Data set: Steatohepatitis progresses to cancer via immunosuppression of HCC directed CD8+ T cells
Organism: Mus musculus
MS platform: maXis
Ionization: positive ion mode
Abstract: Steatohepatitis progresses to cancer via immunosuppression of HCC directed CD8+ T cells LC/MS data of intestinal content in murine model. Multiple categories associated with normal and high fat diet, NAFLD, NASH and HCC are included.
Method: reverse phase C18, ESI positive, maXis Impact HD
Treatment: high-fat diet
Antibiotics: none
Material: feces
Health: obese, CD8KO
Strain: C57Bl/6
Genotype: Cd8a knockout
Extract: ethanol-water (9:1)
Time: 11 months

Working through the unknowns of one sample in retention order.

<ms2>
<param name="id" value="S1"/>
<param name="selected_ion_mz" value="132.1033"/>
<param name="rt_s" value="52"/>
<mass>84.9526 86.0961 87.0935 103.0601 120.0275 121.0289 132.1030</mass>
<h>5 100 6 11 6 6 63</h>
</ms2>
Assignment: Likely formula C6H13NO2 ([M+H]+, ion C6H14NO2+). A better scan would help confirm this. Estimated probability 0.82.
Annotated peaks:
  132.1030 precursor
  86.0961 C5H12N+ (CH2O2 lost)
Possible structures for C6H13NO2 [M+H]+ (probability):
  Isoleucine, CCC(C)C(N)C(=O)O (0.24)
  Leucine, CC(C)CC(N)C(=O)O (0.04)
  other (0.72)

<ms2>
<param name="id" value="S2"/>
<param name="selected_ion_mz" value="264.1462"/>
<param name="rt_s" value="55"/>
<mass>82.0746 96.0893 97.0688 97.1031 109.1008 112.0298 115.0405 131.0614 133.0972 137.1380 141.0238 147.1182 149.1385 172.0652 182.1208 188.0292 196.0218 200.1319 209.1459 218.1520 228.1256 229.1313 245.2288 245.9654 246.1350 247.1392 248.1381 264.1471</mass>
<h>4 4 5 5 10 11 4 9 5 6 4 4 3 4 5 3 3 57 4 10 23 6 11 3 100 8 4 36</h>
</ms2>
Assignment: Tentative composition C11H22NO6+. A better scan would help confirm this. Estimated probability 0.77.
Annotated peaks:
  264.1471 precursor
  246.1350 C11H20NO5+ (H2O lost)
  228.1256 C11H18NO4+ (2 H2O lost)
  115.0405 C5H7O3+
  109.1008 C8H13+
  97.1031 C7H13+

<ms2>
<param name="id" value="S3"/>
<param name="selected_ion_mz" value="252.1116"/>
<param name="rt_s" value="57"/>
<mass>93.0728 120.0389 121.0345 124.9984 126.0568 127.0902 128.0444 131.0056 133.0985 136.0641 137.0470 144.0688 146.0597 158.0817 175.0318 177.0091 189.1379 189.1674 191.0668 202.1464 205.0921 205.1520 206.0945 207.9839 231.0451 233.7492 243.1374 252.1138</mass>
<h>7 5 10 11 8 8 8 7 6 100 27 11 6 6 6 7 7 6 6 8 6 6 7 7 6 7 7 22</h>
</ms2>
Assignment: Likely formula C10H13N5O3 ([M+H]+, ion C10H14N5O3+). A better scan would help confirm this. Estimated probability 0.86.
Annotated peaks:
  158.0817 C7H12NO3+ (C3H2N4 lost)
  137.0470 C5H5N4O+
  128.0444 C4H6N3O2+
  126.0568 C6H8NO2+
  124.9984 C4HN2O3+
Possible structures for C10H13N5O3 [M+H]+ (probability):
  cordycepin, Nc1ncnc2c1ncn2C1OC(CO)CC1O (0.18)
  Deoxyadenosine, Nc1ncnc2c1ncn2C1CC(O)C(CO)O1 (0.06)
  5'-deoxyadenosine, CC1OC(n2cnc3c(N)ncnc32)C(O)C1O (0.03)
  [2-[(6-aminopurin-9-yl)methyl]-1,3-dioxolan-4-yl]methanol, Nc1ncnc2c1ncn2CC1OCC(CO)O1 (0.03)
  other (0.70)

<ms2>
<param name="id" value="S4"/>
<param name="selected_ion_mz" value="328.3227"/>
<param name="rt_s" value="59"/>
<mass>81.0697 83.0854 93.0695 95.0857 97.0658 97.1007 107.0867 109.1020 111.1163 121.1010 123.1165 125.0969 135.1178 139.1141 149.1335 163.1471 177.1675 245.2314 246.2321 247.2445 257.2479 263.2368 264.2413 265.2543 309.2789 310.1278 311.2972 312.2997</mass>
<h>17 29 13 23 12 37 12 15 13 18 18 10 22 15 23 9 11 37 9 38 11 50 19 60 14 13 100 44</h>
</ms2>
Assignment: Likely formula C20H38O2 ([M+NH4]+, ion C20H42NO2+). Estimated probability 0.86.
Annotated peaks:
  311.2972 C20H39O2+ (NH3 lost)
  265.2543 C18H33O+ (C2H9NO lost)
  257.2479 C16H33O2+ (C4H9N lost)
  247.2445 C18H31+ (C2H11NO2 lost)
  163.1471 C12H19+
  149.1335 C11H17+
  139.1141 C9H15O+
  135.1178 C10H15+
  125.0969 C8H13O+
  123.1165 C9H15+
  121.1010 C9H13+
  111.1163 C8H15+
  109.1020 C8H13+
  107.0867 C8H11+
  97.1007 C7H13+
  97.0658 C6H9O+
  95.0857 C7H11+
  93.0695 C7H9+
  83.0854 C6H11+
  81.0697 C6H9+

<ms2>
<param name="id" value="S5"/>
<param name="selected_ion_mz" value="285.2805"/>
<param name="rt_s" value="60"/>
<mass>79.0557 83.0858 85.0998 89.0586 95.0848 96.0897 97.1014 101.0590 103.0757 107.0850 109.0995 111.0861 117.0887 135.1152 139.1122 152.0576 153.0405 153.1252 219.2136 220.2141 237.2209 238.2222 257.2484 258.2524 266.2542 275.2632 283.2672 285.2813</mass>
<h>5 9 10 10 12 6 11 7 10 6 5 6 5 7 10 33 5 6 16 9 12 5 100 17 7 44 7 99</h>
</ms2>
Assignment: Tentatively ethyl hexadecanoate, CCCCCCCCCCCCCCCC(=O)OCC or a related isomer (C18H36O2, [M+H]+). Estimated probability 0.51.
Annotated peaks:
  285.2813 precursor
  257.2484 C16H33O2+ (C2H4 lost)
  237.2209 C16H29O+ (C2H8O lost)
  219.2136 C16H27+ (C2H10O2 lost)
  139.1122 C9H15O+
  107.0850 C8H11+
  103.0757 C5H11O2+
  101.0590 C5H9O2+
  97.1014 C7H13+
  95.0848 C7H11+
  85.0998 C6H13+
  83.0858 C6H11+
  79.0557 C6H7+
Possible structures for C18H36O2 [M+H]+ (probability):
  ethyl hexadecanoate, CCCCCCCCCCCCCCCC(=O)OCC (0.07)
  stearic acid, CCCCCCCCCCCCCCCCCC(=O)O (0.04)
  other (0.89)

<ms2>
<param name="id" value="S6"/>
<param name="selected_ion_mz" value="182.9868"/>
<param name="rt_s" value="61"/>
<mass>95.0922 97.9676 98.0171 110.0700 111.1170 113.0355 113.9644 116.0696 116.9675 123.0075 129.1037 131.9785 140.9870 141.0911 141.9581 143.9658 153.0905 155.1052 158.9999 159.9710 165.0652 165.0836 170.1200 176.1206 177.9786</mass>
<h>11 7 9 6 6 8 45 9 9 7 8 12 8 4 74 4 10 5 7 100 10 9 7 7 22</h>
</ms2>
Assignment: Reads as inorganic or metal-containing ion. Estimated probability 0.80.

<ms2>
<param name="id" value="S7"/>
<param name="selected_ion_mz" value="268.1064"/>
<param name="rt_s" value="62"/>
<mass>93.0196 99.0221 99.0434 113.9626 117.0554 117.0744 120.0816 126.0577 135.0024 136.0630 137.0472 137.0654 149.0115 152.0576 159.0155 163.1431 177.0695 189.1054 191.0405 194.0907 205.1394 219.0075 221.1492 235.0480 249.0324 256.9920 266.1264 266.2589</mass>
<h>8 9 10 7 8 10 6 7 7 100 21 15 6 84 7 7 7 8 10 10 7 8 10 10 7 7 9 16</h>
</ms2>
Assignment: Likely formula C10H13N5O4 ([M+H]+, ion C10H14N5O4+). A better scan would help confirm this. Estimated probability 0.81.
Annotated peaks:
  152.0576 C5H6N5O+
  137.0472 C5H5N4O+
  136.0630 C5H6N5+
  120.0816 C8H10N+
  117.0554 C5H9O3+
Possible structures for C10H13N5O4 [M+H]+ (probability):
  Adenosine, Nc1ncnc2c1ncn2C1OC(CO)C(O)C1O (0.13)
  Nc1nc(=O)c2ncn(C3OC(CO)CC3O)c2[nH]1 (0.05)
  other (0.82)

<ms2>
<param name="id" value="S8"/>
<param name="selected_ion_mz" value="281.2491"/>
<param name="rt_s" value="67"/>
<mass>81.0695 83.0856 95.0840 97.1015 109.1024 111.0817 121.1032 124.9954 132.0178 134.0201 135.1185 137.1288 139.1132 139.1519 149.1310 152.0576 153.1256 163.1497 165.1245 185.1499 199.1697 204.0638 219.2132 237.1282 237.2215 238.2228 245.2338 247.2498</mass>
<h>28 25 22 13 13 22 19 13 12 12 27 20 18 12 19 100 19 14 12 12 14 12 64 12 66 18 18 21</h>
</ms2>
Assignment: Tentative composition C18H33O2+. A better scan would help confirm this. Some main peaks are unassigned, so the spectrum may be mixed.

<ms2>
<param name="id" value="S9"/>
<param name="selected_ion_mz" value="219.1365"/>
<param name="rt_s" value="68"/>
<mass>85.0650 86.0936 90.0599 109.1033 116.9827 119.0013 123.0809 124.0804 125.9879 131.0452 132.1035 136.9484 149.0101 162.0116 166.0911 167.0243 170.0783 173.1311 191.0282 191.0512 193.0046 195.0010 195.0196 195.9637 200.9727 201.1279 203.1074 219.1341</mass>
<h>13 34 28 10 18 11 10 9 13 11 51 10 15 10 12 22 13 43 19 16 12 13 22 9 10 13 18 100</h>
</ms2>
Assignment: The ion is C9H19N2O4+. A better scan would help confirm this.

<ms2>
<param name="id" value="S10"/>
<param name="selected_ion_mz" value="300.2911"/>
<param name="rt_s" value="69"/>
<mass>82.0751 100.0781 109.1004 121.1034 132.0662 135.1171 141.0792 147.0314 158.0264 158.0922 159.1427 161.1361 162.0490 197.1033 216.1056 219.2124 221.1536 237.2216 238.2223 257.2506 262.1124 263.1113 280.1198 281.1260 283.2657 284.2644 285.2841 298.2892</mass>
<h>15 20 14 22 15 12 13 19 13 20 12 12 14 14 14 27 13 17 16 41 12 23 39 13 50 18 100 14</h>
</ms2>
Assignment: Tentative composition C18H38NO2+. Some main peaks are unassigned, so the spectrum may be mixed.

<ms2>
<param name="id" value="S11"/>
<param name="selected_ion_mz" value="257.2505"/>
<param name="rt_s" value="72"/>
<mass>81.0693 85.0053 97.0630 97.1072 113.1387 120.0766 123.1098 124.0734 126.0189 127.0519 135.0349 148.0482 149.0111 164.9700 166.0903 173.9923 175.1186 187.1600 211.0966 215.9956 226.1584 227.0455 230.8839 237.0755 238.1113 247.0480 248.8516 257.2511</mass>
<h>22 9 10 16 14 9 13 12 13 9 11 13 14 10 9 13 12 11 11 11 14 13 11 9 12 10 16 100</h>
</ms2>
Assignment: Tentative composition C16H33O2+. May be an in-source fragment. Some main peaks are unassigned, so the spectrum may be mixed.

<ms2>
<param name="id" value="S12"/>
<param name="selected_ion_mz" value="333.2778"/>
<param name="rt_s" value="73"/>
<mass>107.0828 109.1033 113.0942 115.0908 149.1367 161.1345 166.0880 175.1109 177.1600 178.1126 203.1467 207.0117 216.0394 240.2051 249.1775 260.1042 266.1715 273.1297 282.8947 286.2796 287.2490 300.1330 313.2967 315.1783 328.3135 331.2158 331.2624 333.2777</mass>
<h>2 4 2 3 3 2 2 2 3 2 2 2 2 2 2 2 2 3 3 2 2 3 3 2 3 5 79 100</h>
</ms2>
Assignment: The ion is C20H38NaO2+. This ion alone may not settle the call.

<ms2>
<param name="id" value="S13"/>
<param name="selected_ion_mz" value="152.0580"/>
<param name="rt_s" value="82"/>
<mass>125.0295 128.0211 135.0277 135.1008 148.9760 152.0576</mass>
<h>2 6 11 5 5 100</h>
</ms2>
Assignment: The ion is C5H6N5O+. A better scan would help confirm this.

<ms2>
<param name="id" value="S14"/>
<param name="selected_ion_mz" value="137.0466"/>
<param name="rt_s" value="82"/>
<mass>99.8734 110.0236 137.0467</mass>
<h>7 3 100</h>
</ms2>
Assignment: The ion is C5H5N4O+. A better scan would help confirm this.

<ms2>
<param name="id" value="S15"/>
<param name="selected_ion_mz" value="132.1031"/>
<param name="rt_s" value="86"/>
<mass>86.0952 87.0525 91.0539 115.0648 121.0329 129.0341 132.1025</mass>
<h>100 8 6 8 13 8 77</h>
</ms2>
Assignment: Likely formula C6H13NO2 ([M+H]+, ion C6H14NO2+). Estimated probability 0.89.
Annotated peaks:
  132.1025 precursor
  86.0952 C5H12N+ (CH2O2 lost)
Possible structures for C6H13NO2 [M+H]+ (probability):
  Leucine, CC(C)CC(N)C(=O)O (0.47)
  other (0.53)

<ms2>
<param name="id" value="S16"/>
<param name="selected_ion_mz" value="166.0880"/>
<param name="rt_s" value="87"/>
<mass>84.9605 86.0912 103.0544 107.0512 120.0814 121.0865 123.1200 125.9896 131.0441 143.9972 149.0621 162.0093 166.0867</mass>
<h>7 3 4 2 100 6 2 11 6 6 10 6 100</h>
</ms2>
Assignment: Tentatively Phenylalanine, NC(Cc1ccccc1)C(=O)O (C9H11NO2, [M+H]+). A better scan would help confirm this. Estimated probability 0.57.
Annotated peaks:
  166.0867 precursor
  149.0621 C9H9O2+ (NH3 lost)
  120.0814 C8H10N+ (CH2O2 lost)
  103.0544 C8H7+ (CH5NO2 lost)
Possible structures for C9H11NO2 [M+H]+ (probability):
  Phenylalanine, NC(Cc1ccccc1)C(=O)O (0.57)
  other (0.43)

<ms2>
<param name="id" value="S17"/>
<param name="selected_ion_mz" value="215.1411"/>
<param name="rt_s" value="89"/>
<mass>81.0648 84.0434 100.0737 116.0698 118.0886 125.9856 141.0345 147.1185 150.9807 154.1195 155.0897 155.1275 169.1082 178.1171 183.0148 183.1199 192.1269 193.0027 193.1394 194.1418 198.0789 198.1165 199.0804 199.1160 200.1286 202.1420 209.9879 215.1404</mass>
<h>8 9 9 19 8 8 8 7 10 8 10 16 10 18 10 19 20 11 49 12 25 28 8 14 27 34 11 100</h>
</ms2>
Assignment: Tentative composition C10H19N2O3+. A better scan would help confirm this. Some main peaks are unassigned, so the spectrum may be mixed.

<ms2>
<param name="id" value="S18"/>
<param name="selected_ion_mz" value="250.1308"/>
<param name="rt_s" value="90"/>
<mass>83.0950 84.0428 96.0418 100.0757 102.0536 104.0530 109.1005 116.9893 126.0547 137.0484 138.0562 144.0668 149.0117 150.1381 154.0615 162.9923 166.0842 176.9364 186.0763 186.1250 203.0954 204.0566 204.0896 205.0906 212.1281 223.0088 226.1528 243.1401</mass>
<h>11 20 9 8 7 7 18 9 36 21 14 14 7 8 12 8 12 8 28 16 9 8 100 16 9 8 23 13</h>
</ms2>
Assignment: Tentative composition C10H20NO6+. A better scan would help confirm this. Estimated probability 0.75.
Annotated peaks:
  204.0896 C8H14NO5+ (C2H6O lost)
  186.0763 C8H12NO4+ (C2H8O2 lost)
  144.0668 C6H10NO3+
  138.0562 C7H8NO2+
  126.0547 C6H8NO2+
  109.1005 C8H13+
  102.0536 C4H8NO2+
  100.0757 C5H10NO+
Possible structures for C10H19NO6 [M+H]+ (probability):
  CCOC1OC(CO)C(O)C(O)C1NC(C)=O (0.21)
  COC1OC(CO)C(O)C(OC)C1NC(C)=O (0.10)
  other (0.69)

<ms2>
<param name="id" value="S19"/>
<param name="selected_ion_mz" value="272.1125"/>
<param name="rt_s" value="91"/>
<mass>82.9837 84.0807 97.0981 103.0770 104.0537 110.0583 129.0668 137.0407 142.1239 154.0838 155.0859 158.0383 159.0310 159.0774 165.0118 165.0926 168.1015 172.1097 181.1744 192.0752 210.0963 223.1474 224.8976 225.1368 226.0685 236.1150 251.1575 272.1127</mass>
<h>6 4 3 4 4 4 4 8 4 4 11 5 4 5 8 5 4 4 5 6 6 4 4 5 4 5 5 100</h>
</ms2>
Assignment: Tentative composition C10H19NNaO6+. This ion alone may not settle the call.
